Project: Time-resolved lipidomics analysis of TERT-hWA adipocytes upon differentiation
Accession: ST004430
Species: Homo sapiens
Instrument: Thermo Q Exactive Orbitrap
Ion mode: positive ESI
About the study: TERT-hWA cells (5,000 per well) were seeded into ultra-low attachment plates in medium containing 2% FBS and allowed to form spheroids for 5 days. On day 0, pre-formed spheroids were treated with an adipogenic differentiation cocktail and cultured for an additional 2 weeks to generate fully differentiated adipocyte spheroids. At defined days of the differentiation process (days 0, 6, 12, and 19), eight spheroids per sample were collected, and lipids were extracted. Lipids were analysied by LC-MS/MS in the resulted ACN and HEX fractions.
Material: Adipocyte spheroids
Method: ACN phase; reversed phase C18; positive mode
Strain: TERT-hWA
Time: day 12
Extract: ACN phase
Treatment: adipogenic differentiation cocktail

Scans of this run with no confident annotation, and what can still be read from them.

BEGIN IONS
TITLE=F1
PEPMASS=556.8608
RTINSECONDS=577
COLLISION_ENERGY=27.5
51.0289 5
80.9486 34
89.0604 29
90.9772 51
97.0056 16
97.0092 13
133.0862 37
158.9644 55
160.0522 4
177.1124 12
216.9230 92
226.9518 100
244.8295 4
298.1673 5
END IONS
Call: Likely inorganic or metal-containing ion.

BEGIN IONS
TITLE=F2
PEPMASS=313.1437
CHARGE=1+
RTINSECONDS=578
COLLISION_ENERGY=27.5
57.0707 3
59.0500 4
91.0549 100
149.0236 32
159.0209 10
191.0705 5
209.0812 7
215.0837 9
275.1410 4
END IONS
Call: Likely Benzyl butyl phthalate, CCCCOC(=O)c1ccccc1C(=O)OCc1ccccc1 or a close isomer (C19H20O4, [M+H]+). Class: Benzene and substituted derivatives.
Assigned peaks: 91.0549 C7H7+ | 149.0236 C8H5O3+ | 191.0705 C11H11O3+ | 209.0812 C11H13O4+
Candidates for C19H20O4 [M+H]+, with the chance of each: Benzyl butyl phthalate, CCCCOC(=O)c1ccccc1C(=O)OCc1ccccc1 83% | not listed 17%

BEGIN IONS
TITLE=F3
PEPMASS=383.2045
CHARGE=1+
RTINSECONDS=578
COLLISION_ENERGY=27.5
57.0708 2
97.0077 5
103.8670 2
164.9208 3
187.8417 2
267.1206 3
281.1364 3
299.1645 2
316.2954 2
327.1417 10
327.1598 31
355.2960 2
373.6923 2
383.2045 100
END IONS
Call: The ion is C18H32NaO7+.

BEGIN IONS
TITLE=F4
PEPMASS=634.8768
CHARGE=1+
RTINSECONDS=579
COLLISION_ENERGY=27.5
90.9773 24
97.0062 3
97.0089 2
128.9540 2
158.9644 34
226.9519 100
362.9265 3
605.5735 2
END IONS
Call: Likely inorganic or metal-containing ion.

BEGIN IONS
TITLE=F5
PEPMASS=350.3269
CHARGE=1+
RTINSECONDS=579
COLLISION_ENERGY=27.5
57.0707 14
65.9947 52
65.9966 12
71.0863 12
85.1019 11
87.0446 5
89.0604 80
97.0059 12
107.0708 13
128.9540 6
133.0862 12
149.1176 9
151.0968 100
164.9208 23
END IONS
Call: C19H44NO4+; most likely C19H40O4 as [M+NH4]+. No structure assigned. Class: Organooxygen compounds.
Assigned peaks: 57.0707 C4H9+ | 71.0863 C5H11+ | 85.1019 C6H13+ | 87.0446 C4H7O2+ | 107.0708 C4H11O3+ | 149.1176 C7H17O3+ | 151.0968 C6H15O4+
Candidates for C19H40O4 [M+NH4]+, with the chance of each: 2-[2-(2-tridecoxyethoxy)ethoxy]ethanol, CCCCCCCCCCCCCOCCOCCOCCO 49% | 2-[2-(2-tridecan-2-yloxyethoxy)ethoxy]ethanol, CCCCCCCCCCCC(C)OCCOCCOCCO 5% | not listed 46%

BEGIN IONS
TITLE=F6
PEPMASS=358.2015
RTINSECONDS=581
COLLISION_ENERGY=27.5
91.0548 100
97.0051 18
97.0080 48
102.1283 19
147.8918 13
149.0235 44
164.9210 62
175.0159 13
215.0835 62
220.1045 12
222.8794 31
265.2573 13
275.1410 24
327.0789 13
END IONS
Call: Tentative composition C21H28NO4+. This spectrum alone may not be enough to confirm it. Some main peaks are unassigned, so the spectrum may be mixed.

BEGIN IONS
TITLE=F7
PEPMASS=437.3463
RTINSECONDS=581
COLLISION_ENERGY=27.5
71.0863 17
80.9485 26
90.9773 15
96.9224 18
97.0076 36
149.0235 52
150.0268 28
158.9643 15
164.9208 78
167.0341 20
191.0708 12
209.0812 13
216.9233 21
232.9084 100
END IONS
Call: The ion is C26H46NO4+. What was isolated is the M+1 isotope of that ion.

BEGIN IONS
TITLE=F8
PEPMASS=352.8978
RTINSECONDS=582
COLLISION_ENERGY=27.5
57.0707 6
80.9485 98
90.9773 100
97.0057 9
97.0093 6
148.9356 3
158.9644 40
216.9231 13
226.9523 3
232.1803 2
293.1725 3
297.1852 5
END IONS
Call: Likely inorganic or metal-containing ion.

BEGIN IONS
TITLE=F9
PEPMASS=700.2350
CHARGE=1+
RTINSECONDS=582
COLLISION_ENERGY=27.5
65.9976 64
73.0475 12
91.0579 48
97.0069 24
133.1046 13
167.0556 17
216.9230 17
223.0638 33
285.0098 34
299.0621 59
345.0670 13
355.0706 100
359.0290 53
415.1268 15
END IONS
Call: Likely siloxane background ion.

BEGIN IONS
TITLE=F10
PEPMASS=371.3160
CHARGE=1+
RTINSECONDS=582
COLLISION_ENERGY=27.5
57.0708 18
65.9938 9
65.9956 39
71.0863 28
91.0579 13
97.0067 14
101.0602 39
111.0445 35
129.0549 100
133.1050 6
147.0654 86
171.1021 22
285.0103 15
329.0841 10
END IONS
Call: Tentatively Di(2-ethylhexyl) adipate, CCCCC(CC)COC(=O)CCCCC(=O)OCC(CC)CCCC (C22H42O4, [M+H]+). Class: Fatty Acyls.
Assigned peaks: 57.0708 C4H9+ | 71.0863 C5H11+ | 101.0602 C5H9O2+ | 111.0445 C6H7O2+ | 129.0549 C6H9O3+ | 147.0654 C6H11O4+ | 171.1021 C9H15O3+
Candidates for C22H42O4 [M+H]+, with the chance of each: Di(2-ethylhexyl) adipate, CCCCC(CC)COC(=O)CCCCC(=O)OCC(CC)CCCC 66% | Dioctyl adipate, CCCCCCCCOC(=O)CCCCC(=O)OCCCCCCCC 8% | not listed 26%

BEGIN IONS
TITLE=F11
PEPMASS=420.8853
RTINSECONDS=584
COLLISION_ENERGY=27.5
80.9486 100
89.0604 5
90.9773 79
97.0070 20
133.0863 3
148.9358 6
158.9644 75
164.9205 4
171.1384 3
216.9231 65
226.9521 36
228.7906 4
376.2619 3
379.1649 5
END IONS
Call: Likely inorganic or metal-containing ion.

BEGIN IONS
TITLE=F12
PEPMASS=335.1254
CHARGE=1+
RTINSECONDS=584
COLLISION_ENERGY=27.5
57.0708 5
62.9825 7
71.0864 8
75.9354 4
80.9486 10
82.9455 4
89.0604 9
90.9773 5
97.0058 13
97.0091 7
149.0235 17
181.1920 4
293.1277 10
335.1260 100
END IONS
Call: The ion is C19H20NaO4+. This ion alone may not settle the call.

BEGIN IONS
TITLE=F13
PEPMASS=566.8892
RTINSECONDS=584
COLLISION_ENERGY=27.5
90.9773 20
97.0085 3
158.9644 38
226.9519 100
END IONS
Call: Likely inorganic or metal-containing ion.

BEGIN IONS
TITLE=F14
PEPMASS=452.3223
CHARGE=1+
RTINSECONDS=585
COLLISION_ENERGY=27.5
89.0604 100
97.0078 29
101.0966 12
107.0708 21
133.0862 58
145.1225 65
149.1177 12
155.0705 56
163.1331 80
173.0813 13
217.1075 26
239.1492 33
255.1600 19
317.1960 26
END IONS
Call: Likely Bis[2-(2-butoxyethoxy)ethyl] hexandioate, CCCCOCCOCCOC(=O)CCCCC(=O)OCCOCCOCCCC (C22H42O8, [M+NH4]+).
Assigned peaks: 89.0604 C4H9O2+ | 101.0966 C6H13O+ (piece *CCOCCCC) | 107.0708 C4H11O3+ | 133.0862 C6H13O3+ | 145.1225 C8H17O2+ (piece *CCOCCOCCCC) | 149.1177 C7H17O3+ | 155.0705 C8H11O3+ | 163.1331 C8H19O3+ (piece *OCCOCCOCCCC) | 173.0813 C8H13O4+ | 217.1075 C10H17O5+ | 239.1492 C10H23O6+
Candidates for C22H42O8 [M+NH4]+, with the chance of each: Bis[2-(2-butoxyethoxy)ethyl] hexandioate, CCCCOCCOCCOC(=O)CCCCC(=O)OCCOCCOCCCC 71% | not listed 29%

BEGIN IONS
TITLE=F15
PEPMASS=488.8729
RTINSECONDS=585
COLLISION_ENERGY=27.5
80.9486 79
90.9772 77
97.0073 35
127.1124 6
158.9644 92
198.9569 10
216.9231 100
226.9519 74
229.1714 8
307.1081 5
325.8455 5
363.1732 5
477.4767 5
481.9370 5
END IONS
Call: Likely inorganic or metal-containing ion.

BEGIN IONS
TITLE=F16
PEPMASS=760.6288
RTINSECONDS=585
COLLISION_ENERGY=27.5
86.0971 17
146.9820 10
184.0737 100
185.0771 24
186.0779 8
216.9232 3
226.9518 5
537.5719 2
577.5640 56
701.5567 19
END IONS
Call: Low-mass fragments fit 86.0971 C5H12N+. No formula scored well. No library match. The spectrum may be mixed.

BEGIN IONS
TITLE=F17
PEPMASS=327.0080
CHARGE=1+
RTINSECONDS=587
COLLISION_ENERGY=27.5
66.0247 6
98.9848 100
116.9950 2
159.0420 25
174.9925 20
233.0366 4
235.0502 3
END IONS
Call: Tentative composition C9H19Cl3O4P+.

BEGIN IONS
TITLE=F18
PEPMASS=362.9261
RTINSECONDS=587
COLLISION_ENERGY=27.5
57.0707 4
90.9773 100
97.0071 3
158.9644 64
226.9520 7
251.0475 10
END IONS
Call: Probably not a sample metabolite as such: salt cluster ion, C5H5O10Na6+.

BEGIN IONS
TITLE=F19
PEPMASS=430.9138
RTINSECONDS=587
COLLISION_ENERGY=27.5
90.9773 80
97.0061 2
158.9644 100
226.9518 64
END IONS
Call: Probably not a sample metabolite as such: salt cluster ion, C6H6O12Na7+.

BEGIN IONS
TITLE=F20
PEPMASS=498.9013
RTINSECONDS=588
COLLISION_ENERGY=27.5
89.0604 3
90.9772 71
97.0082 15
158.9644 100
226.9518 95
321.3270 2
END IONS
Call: Probably not a sample metabolite as such: salt cluster ion, C7H3O10F6Na6+.

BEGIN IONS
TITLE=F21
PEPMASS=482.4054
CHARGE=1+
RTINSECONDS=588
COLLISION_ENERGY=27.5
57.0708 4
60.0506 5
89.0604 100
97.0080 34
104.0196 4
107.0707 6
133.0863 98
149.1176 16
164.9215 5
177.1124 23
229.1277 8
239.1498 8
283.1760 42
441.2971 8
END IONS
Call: C25H56NO7+; most likely C25H52O7 as [M+NH4]+. No structure assigned. Class: Organooxygen compounds.
Assigned peaks: 57.0708 C4H9+ | 107.0707 C4H11O3+ | 149.1176 C7H17O3+ | 239.1498 C10H23O6+ | 283.1760 C12H27O7+
Candidates for C25H52O7 [M+NH4]+, with the chance of each: CCCCCCCCCCCCCOCCOCCOCCOCCOCCOCCO 27% | CCCCCCCCCCCC(C)OCCOCCOCCOCCOCCOCCO (in silico) 8% | not listed 65%

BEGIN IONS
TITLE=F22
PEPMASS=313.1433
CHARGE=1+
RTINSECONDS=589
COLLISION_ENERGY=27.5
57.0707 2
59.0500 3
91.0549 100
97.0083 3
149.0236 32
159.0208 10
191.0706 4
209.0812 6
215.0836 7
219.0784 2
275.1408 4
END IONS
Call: Likely Benzyl butyl phthalate, CCCCOC(=O)c1ccccc1C(=O)OCc1ccccc1 or a close isomer (C19H20O4, [M+H]+). Class: Benzene and substituted derivatives.
Assigned peaks: 91.0549 C7H7+ | 149.0236 C8H5O3+ | 191.0706 C11H11O3+ | 209.0812 C11H13O4+
Candidates for C19H20O4 [M+H]+, with the chance of each: Benzyl butyl phthalate, CCCCOC(=O)c1ccccc1C(=O)OCc1ccccc1 83% | not listed 17%

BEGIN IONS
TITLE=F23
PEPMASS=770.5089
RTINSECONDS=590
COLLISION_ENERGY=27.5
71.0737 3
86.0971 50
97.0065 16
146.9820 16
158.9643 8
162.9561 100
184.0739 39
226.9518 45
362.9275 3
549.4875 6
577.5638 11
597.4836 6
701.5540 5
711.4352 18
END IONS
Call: Tentatively the lipid PE O-38:7 (C43H74NO7P, [M+Na]+). This ion alone may not settle the call.
Assigned peaks: 86.0971 C5H12N+ | 146.9820 C2H5NaO4P+

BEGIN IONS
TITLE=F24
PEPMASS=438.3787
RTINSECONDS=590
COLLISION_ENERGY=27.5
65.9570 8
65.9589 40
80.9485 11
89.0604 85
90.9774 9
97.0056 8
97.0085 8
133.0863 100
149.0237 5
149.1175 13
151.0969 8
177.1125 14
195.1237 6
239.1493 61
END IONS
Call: C23H52NO6+; most likely C23H48O6 as [M+NH4]+. No structure assigned. Class: Organooxygen compounds.
Assigned peaks: 149.1175 C7H17O3+ | 151.0969 C6H15O4+ | 195.1237 C8H19O5+ | 239.1493 C10H23O6+
Candidates for C23H48O6 [M+NH4]+, with the chance of each: 2-[2-[2-[2-(2-tridecoxyethoxy)ethoxy]ethoxy]ethoxy]ethanol, CCCCCCCCCCCCCOCCOCCOCCOCCOCCO 20% | CCCCCCCCCCCC(C)OCCOCCOCCOCCOCCO (in silico) 8% | not listed 72%

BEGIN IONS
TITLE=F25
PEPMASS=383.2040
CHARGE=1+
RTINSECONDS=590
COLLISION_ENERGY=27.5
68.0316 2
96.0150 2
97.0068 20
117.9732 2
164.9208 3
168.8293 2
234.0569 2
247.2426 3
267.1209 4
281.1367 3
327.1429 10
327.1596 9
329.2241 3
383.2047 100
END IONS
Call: The ion is C18H32NaO7+. This scan alone may not settle the call.

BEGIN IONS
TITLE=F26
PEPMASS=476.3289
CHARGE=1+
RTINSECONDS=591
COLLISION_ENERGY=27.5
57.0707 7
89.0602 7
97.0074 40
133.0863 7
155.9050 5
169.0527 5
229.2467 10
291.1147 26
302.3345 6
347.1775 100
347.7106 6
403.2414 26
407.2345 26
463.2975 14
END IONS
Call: Tentative composition C28H47NO3P+. Class: Benzene and substituted derivatives.
Assigned peaks: 57.0707 C4H9+ | 291.1147 C16H20O3P+ | 347.1775 C20H28O3P+ | 403.2414 C24H36O3P+

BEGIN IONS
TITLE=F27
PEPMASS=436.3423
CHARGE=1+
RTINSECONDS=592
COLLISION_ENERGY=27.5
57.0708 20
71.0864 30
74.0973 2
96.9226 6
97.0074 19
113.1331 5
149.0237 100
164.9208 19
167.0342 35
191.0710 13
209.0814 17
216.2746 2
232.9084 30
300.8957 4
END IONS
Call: [M+NH4]+ of C26H42O4; a weak lead is Diisononyl phthalate, CC(C)CCCCCCOC(=O)c1ccccc1C(=O)OCCCCCCC(C)C or something close to it. Class: Benzene and substituted derivatives.
Assigned peaks: 57.0708 C4H9+ | 71.0864 C5H11+ | 113.1331 C8H17+ | 149.0237 C8H5O3+ | 167.0342 C8H7O4+ | 191.0710 C11H11O3+ | 209.0814 C11H13O4+
Candidates for C26H42O4 [M+NH4]+, with the chance of each: Diisononyl phthalate, CC(C)CCCCCCOC(=O)c1ccccc1C(=O)OCCCCCCC(C)C 27% | 3-O-pentadecyl 1-O-propyl benzene-1,3-dicarboxylate, CCCCCCCCCCCCCCCOC(=O)c1cccc(C(=O)OCCC)c1 3% | Dinonyl phthalate, CCCCCCCCCOC(=O)c1ccccc1C(=O)OCCCCCCCCC 3% | Octyl decyl phthalate, CCCCCCCCCCOC(=O)c1ccccc1C(=O)OCCCCCCCC 3% | not listed 64%

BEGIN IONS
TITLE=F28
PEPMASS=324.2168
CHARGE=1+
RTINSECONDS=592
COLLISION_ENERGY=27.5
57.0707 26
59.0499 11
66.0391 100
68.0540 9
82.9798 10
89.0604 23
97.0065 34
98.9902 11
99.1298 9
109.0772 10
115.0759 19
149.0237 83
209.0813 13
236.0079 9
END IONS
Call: C18H30NO4+; most likely C18H26O4 as [M+NH4]+. No structure assigned. Class: Benzene and substituted derivatives. This scan alone may not settle the call.
Assigned peaks: 57.0707 C4H9+ | 59.0499 C3H7O+ | 115.0759 C6H11O2+ | 149.0237 C8H5O3+ | 209.0813 C11H13O4+
Candidates for C18H26O4 [M+NH4]+, with the chance of each: 2-O-heptyl 1-O-propyl benzene-1,2-dicarboxylate, CCCCCCCOC(=O)c1ccccc1C(=O)OCCC 19% | 2-O-heptan-2-yl 1-O-propyl benzene-1,2-dicarboxylate, CCCCCC(C)OC(=O)c1ccccc1C(=O)OCCC 5% | CCCOC(=O)c1ccccc1C(=O)OC(C(C)C)C(C)C 3% | 2-O-heptan-3-yl 1-O-propyl benzene-1,2-dicarboxylate, CCCCC(CC)OC(=O)c1ccccc1C(=O)OCCC 3% | CCCOC(=O)c1ccccc1C(=O)OC(C)CCC(C)C 3% | not listed 67%

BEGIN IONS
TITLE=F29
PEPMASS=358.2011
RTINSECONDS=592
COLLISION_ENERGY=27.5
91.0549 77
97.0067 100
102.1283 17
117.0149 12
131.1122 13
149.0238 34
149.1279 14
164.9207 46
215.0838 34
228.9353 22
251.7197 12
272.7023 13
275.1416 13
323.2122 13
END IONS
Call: Tentative composition C21H28NO4+. This scan alone may not settle the call. Some main peaks are unassigned, so the spectrum may be mixed.
